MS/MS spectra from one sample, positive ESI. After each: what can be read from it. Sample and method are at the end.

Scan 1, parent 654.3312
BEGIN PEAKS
[581.2440, 100] C29H43O8P2+
[637.3065, 80] C33H51O8P2+
[525.1794, 50]
[337.0236, 34] C11H15O8P2+
[393.0854, 19]
[469.1165, 15]
[147.1169, 9] C11H15+
[83.0500, 7] C5H7O+
[239.0472, 7] C11H12O4P+
[581.1584, 7]
[91.9210, 5]
[323.7695, 4]
[521.2674, 4]
[141.9832, 4]
[358.3871, 4]
[176.0498, 3]
END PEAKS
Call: [M+NH4]+ of C33H50O8P2; best candidate, uncertain: CC(C)(C)c1ccc(OP2(=O)OCC3(CO2)COP(=O)(Oc2ccc(C(C)(C)C)cc2C(C)(C)C)OC3)c(C(C)(C)C)c1. Likely class: Organic phosphoric acids and derivatives. Estimated probability 0.66. Elutes at 626 s.
Structure candidates for C33H50O8P2 [M+NH4]+, most likely first: CC(C)(C)c1ccc(OP2(=O)OCC3(CO2)COP(=O)(Oc2ccc(C(C)(C)C)cc2C(C)(C)C)OC3)c(C(C)(C)C)c1: 66%; none of these: 34%

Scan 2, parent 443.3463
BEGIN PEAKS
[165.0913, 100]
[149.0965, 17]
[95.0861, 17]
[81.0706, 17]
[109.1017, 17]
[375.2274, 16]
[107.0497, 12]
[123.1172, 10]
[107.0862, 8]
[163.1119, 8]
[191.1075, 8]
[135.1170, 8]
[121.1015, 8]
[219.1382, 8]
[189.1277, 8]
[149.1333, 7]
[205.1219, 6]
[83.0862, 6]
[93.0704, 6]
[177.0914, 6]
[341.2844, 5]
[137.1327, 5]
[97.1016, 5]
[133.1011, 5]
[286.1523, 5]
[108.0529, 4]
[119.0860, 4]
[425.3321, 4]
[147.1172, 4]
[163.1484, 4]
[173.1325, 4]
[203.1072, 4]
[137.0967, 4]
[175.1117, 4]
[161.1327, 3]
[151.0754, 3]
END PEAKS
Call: By mass alone: 149.1333 C11H17+, 149.0965 C10H13O+, 137.1327 C10H17+, 135.1170 C10H15+, 123.1172 C9H15+, 121.1015 C9H13+, 109.1017 C8H13+, 107.0862 C8H11+, 107.0497 C7H7O+, 97.1016 C7H13+, 95.0861 C7H11+, 93.0704 C7H9+, 83.0862 C6H11+, 81.0706 C6H9+. Elutes at 629 s.

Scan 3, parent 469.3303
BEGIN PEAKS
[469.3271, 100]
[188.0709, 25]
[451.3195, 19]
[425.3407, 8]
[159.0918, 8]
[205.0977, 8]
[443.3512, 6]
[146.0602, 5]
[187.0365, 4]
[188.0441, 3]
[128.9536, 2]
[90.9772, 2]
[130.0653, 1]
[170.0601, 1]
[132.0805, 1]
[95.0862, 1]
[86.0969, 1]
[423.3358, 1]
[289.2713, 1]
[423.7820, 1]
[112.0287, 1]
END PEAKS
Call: Mass differences fit H2O to 451.3195, CO2 to 425.3407. By mass alone: 159.0918 C10H11N2+, 132.0805 C9H10N+, 130.0653 C9H8N+. Elutes at 630 s.

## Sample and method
Organism: Mus musculus
Instrument: Q Exactive
Study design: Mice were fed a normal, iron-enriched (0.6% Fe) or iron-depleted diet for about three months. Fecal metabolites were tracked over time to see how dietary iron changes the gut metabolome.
Run details: material: feces; health: healthy; extract: methanol-water (4:1); method: C18 reverse phase, positive ESI, Q Exactive
Dataset: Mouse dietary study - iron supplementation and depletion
Keywords: Dietary study, iron, metals
Repository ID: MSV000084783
